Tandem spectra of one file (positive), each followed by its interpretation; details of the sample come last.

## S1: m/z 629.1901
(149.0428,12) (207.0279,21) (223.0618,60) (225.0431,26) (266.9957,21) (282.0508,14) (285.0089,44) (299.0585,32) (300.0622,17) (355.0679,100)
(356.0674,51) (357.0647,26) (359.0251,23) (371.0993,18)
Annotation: Reads as siloxane background ion. Observed at 13.1 min.

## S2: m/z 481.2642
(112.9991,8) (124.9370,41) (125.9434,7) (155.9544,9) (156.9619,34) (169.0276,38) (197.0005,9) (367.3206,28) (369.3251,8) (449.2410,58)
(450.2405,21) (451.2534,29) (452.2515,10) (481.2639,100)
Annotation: Neutral losses: CH2O to 451.2534. Observed at 11.3 min.

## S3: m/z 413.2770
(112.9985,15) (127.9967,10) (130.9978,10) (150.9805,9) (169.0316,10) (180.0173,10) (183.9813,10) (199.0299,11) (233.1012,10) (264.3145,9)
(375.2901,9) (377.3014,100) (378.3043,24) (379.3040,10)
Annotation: Neutral losses: HCl to 377.3014. Observed at 11.4 min.

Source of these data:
Sample origin: Homo sapiens
Mass spectrometer: maXis
Preparation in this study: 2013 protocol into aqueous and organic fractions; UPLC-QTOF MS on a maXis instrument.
Method: aqueous extract, maXis
Material: gastrointestinal mucosal biopsy or stool
Project: Human dataset
